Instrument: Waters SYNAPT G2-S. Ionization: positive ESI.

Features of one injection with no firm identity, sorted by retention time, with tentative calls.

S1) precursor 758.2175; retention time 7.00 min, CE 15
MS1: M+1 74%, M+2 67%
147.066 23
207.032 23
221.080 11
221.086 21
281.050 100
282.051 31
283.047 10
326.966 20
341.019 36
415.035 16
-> Likely siloxane background ion.

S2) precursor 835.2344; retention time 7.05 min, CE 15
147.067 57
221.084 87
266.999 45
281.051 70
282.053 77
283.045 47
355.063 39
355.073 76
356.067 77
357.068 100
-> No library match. No confident formula. Small ions: 147.067 C7H7N4+. The spectrum may be mixed.

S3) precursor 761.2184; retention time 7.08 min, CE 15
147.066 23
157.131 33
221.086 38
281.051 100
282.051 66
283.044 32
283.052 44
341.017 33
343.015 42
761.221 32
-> Likely siloxane background ion.

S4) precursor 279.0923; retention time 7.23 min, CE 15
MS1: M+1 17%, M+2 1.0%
126.163 6
128.063 5
154.077 4
171.037 11
173.047 4
173.052 18
183.037 6
201.046 100 C12H10OP+ loss of C6H6
202.049 10
279.095 39 C18H16OP+ precursor
-> Tentatively Triphenylphosphine oxide, O=P(c1ccccc1)(c1ccccc1)c1ccccc1 (C18H15OP, [M+H]+). Class: Benzene and substituted derivatives. This scan alone may not settle the call.
Chance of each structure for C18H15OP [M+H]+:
  Triphenylphosphine oxide, O=P(c1ccccc1)(c1ccccc1)c1ccccc1 (0.58)
  other (0.42)

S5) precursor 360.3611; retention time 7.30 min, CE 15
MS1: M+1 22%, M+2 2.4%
111.090 11
112.111 10
119.084 18
149.023 14
160.136 10
268.300 90 C18H38N+ loss of C7H8
269.303 12
276.274 10
320.270 9
360.360 100 C25H46N+ precursor
-> [M]+ of C25H46N; a weak lead is Cetalkonium, CCCCCCCCCCCCCCCC[N+](C)(C)Cc1ccccc1 or something close to it. Class: Benzene and substituted derivatives. This scan alone may not settle the call.
Chance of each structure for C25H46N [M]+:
  Cetalkonium, CCCCCCCCCCCCCCCC[N+](C)(C)Cc1ccccc1 (0.58)
  benzyl-diethyl-tetradecylazanium, CCCCCCCCCCCCCC[N+](CC)(CC)Cc1ccccc1 (0.03)
  other (0.39)

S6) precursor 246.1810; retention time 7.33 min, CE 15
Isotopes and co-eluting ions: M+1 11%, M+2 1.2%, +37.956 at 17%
100.076 45 C5H10NO+ loss of C6H14N2O2
101.079 4
117.102 100 C5H13N2O+ loss of C6H11NO2
118.086 7 C5H12NO2+ loss of C6H12N2O
118.107 3
152.071 2
170.079 3
187.110 2
229.155 2
246.182 22 C11H24N3O3+ precursor
-> Tentative composition C11H24N3O3+. This spectrum alone may not be enough to confirm it.
Chance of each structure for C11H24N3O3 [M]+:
  C[N+](C)(C)CC(=O)NCCCCC(N)C(=O)O (0.13)
  C[N+](C)(C)CC(=O)NC(CCCCN)C(=O)O (in silico) (0.03)
  other (0.84)

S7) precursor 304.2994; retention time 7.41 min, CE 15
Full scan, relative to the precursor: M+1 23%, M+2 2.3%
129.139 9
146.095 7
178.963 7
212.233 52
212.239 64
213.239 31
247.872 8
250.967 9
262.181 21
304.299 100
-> Tentative composition C21H38N+.

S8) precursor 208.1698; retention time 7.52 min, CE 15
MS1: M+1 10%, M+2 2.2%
149.083 4
150.091 7 C9H12NO+ loss of C4H10
151.093 6
163.097 4
176.107 4
177.115 14
178.124 41
192.139 52 C12H18NO+ loss of CH4
193.146 50 C12H19NO+•
208.170 100 C13H22NO+ precursor
-> Tentative composition C13H22NO+.
Chance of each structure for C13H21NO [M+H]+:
  CC(C)(C)c1ccc(O)c(C(C)(C)C)n1 (in silico) (0.13)
  other (0.87)
